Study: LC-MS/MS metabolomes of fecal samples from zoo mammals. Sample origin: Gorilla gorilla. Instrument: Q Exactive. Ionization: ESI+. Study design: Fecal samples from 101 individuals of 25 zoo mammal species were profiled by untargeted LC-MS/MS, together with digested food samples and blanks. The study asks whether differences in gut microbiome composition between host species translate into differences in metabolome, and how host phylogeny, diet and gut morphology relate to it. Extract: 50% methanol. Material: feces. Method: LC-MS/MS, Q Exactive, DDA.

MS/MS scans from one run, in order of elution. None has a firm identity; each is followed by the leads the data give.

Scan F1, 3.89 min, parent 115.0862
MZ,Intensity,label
56.050,0.03,C3H6N+ (loss of C2H5NO)
58.065,0.22,C3H8N+ (loss of C2H3NO)
87.092,0.14,C4H11N2+ (loss of CO)
115.087,1.00,precursor
ID: [M+H]+ of C5H10N2O; best candidate, uncertain: 1,3-Dimethyl-2-imidazolidinone, CN1CCN(C)C1=O. (p = 0.68).
Structure candidates for C5H10N2O [M+H]+, most likely first: 1,3-Dimethyl-2-imidazolidinone, CN1CCN(C)C1=O: 68%; 1-methylpiperazin-2-one, CN1CCNCC1=O: 7%; other: 25%

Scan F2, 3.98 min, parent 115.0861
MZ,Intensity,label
56.050,0.03,C3H6N+ (loss of C2H5NO)
58.065,0.22,C3H8N+ (loss of C2H3NO)
87.092,0.15,C4H11N2+ (loss of CO)
115.087,1.00,precursor
ID: [M+H]+ of C5H10N2O; best candidate, uncertain: 1,3-Dimethyl-2-imidazolidinone, CN1CCN(C)C1=O. (p = 0.68).
Structure candidates for C5H10N2O [M+H]+, most likely first: 1,3-Dimethyl-2-imidazolidinone, CN1CCN(C)C1=O: 68%; 1-methylpiperazin-2-one, CN1CCNCC1=O: 7%; other: 25%

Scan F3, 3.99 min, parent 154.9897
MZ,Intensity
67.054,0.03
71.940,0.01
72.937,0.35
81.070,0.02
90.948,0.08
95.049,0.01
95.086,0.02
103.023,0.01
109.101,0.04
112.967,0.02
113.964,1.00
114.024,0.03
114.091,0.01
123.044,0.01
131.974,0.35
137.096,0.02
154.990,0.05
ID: Likely inorganic or metal-containing ion. (p = 0.80)

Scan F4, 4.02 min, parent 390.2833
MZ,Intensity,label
81.070,0.06,C6H9+
84.081,0.03,
85.065,0.04,
86.060,0.17,
93.070,0.03,
95.086,0.04,
99.080,0.04,
104.071,1.00,
107.086,0.07,C8H11+
109.065,0.04,C7H9O+
109.101,0.05,C8H13+
119.086,0.03,
131.086,0.03,
135.080,0.03,
136.062,0.06,
147.117,0.06,C11H15+
149.133,0.03,
154.071,0.03,
155.105,0.03,
158.836,0.03,
161.096,0.03,
173.118,0.04,C9H17O3+
186.149,0.03,
203.070,0.03,
211.134,0.03,
230.140,0.06,
273.186,0.04,
302.333,0.03,
ID: Best ion formula, uncertain: C20H40NO6+. This spectrum alone may not be enough to confirm it. (p = 0.60)

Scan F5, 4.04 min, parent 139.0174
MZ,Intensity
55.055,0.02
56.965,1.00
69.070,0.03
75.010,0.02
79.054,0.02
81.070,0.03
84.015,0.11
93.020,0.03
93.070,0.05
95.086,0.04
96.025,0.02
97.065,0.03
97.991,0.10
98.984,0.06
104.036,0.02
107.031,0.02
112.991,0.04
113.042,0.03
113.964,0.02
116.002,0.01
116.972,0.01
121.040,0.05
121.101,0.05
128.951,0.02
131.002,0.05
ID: Likely calcium adduct ion: CaC4H7N2O+. (p = 0.92)

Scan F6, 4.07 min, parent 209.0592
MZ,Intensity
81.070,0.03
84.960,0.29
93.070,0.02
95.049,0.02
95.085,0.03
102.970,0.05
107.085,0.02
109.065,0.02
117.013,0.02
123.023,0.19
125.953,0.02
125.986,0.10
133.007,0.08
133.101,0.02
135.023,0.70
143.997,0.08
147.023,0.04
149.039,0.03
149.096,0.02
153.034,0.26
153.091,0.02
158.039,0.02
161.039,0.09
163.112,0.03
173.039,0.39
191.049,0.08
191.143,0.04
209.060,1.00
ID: Best ion formula, uncertain: C14H9O2+. May be an in-source fragment. (p = 0.89)

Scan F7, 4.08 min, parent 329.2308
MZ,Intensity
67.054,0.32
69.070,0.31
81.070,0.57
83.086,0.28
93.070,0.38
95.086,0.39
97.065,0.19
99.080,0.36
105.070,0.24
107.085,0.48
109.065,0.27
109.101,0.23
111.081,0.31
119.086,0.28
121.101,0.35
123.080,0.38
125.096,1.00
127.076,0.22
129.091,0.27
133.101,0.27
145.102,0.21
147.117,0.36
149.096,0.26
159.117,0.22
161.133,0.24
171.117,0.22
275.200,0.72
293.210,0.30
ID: Precursor loses 2 H2O to 293.210, 3 H2O to 275.200. By mass alone: 171.117 C13H15+, 161.133 C12H17+, 159.117 C12H15+, 147.117 C11H15+, 133.101 C10H13+, 129.091 C7H13O2+, 127.076 C7H11O2+, 125.096 C8H13O+, 123.080 C8H11O+, 121.101 C9H13+, 119.086 C9H11+, 111.081 C7H11O+, 109.101 C8H13+, 109.065 C7H9O+, 107.085 C8H11+, 105.070 C8H9+, 99.080 C6H11O+, 97.065 C6H9O+, 95.086 C7H11+, 93.070 C7H9+, 83.086 C6H11+, 81.070 C6H9+, 69.070 C5H9+, 67.054 C5H7+.

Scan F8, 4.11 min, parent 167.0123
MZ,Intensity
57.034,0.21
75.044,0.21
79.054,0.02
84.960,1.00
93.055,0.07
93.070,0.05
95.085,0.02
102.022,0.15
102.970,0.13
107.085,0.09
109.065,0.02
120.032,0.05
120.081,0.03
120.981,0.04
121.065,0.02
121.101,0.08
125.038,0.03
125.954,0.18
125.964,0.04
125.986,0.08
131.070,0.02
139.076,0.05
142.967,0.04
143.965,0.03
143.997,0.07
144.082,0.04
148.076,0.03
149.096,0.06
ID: Likely inorganic or metal-containing ion. A better scan would help confirm this. (p = 0.78)

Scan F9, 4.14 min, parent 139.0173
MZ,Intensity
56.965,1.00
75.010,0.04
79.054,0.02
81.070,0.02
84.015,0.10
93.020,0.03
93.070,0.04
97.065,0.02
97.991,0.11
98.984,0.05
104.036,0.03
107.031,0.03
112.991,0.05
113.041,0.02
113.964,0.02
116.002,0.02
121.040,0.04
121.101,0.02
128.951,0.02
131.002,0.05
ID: Likely calcium adduct ion: CaC4H7N2O+. (p = 0.92)

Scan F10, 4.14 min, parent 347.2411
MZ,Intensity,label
60.045,0.76,
69.070,0.34,C5H9+
71.049,0.27,C4H7O+
81.070,0.42,C6H9+
83.085,0.32,C6H11+
93.070,0.33,C7H9+
95.086,0.48,C7H11+
99.081,0.37,C6H11O+
107.086,0.34,C8H11+
109.065,0.29,C7H9O+
109.101,0.34,C8H13+
111.081,0.28,C7H11O+
119.085,0.29,C9H11+
121.101,0.41,C9H13+
123.080,0.62,C8H11O+
125.096,0.75,C8H13O+
127.075,0.23,C7H11O2+
131.086,0.22,C10H11+
133.101,0.30,C10H13+
145.102,0.23,C11H13+
147.117,0.34,C11H15+
149.096,0.26,C10H13O+
159.117,0.26,C12H15+
257.190,0.21,C18H25O+ (loss of H10O5)
275.200,1.00,C18H27O2+ (loss of H8O4)
287.056,0.20,
293.211,0.51,C18H29O3+ (loss of 3 H2O)
307.051,0.33,
ID: C18H35O6+; most likely C18H34O6 as [M+H]+. No structure assigned. (p = 0.89)

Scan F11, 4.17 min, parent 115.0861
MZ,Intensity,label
56.050,0.03,C3H6N+ (loss of C2H5NO)
58.065,0.22,C3H8N+ (loss of C2H3NO)
87.092,0.14,C4H11N2+ (loss of CO)
115.087,1.00,precursor
ID: [M+H]+ of C5H10N2O; best candidate, uncertain: 1,3-Dimethyl-2-imidazolidinone, CN1CCN(C)C1=O. (p = 0.68).
Structure candidates for C5H10N2O [M+H]+, most likely first: 1,3-Dimethyl-2-imidazolidinone, CN1CCN(C)C1=O: 68%; 1-methylpiperazin-2-one, CN1CCNCC1=O: 7%; other: 25%

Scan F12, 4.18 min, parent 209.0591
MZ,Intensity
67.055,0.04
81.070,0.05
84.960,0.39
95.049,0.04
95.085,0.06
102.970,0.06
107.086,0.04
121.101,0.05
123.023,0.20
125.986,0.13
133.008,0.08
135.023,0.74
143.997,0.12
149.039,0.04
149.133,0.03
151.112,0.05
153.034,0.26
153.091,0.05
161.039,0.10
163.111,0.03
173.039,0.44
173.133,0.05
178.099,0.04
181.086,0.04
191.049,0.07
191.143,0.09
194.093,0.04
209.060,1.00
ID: Precursor loses H2O to 191.049, 2 H2O to 173.039. By mass alone: 95.085 C7H11+, 95.049 C6H7O+, 81.070 C6H9+, 67.055 C5H7+.

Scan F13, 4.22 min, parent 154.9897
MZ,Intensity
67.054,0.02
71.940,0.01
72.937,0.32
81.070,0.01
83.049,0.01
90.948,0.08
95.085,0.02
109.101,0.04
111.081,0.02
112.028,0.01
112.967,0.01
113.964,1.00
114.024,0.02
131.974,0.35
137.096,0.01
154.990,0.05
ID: Likely inorganic or metal-containing ion. (p = 0.80)

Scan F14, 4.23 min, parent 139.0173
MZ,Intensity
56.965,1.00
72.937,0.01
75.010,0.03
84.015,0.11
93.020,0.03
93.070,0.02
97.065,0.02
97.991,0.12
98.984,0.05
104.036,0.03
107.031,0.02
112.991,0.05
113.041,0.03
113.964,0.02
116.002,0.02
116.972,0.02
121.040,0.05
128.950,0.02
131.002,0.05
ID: Likely calcium adduct ion: CaC4H7N2O+. (p = 0.92)

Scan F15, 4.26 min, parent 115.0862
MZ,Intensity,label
56.050,0.03,C3H6N+ (loss of C2H5NO)
58.065,0.21,C3H8N+ (loss of C2H3NO)
87.092,0.14,C4H11N2+ (loss of CO)
115.087,1.00,precursor
ID: [M+H]+ of C5H10N2O; best candidate, uncertain: 1,3-Dimethyl-2-imidazolidinone, CN1CCN(C)C1=O. (p = 0.68).
Structure candidates for C5H10N2O [M+H]+, most likely first: 1,3-Dimethyl-2-imidazolidinone, CN1CCN(C)C1=O: 68%; 1-methylpiperazin-2-one, CN1CCNCC1=O: 7%; other: 25%

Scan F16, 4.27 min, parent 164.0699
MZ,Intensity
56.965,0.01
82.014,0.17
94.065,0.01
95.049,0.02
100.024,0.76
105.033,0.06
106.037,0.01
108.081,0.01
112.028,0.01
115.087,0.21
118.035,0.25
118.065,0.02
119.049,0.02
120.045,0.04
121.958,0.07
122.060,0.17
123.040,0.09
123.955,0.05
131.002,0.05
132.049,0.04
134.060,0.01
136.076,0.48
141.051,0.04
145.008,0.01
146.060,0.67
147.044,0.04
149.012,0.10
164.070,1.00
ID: Composition C9H10NO2+; not identified further. A better scan would help confirm this.

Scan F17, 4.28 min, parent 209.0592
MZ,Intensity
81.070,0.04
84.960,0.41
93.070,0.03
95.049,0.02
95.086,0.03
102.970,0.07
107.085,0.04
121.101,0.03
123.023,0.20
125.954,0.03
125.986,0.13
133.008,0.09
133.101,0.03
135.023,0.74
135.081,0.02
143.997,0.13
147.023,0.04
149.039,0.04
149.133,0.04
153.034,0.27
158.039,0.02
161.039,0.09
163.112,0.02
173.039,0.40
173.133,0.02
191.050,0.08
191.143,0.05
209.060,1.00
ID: Precursor loses H2O to 191.050, 2 H2O to 173.039. By mass alone: 81.070 C6H9+.

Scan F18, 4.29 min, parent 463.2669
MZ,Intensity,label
69.070,0.20,C5H9+
99.044,0.23,C5H7O2+
107.086,0.20,C8H11+
127.075,0.22,C7H11O2+
133.101,0.21,C10H13+
135.081,0.18,C9H11O+
136.062,1.00,
149.096,0.24,C10H13O+
152.057,0.29,
161.096,0.18,C11H13O+
163.112,0.17,C11H15O+
165.091,0.16,C10H13O2+
175.075,0.42,C11H11O2+
176.055,0.40,
177.091,0.35,C11H13O2+
191.106,0.16,C12H15O2+
231.138,0.30,C15H19O2+
307.169,0.36,
321.184,0.16,
325.179,0.26,
339.195,0.17,
349.179,0.20,C23H25O3+
363.231,0.24,C25H31O2+
367.228,0.23,C24H31O3+ (loss of C2H8O4)
381.242,0.24,C25H33O3+ (loss of CH6O4)
391.228,0.26,C26H31O3+ (loss of H8O4)
409.235,0.31,
427.246,0.24,C26H35O5+ (loss of 2 H2O)
ID: Best ion formula, uncertain: C26H39O7+. (p = 0.89)

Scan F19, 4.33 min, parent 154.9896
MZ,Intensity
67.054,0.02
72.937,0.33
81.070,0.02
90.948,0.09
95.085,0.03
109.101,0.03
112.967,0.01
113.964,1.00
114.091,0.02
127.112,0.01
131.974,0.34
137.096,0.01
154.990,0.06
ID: Likely inorganic or metal-containing ion. (p = 0.80)
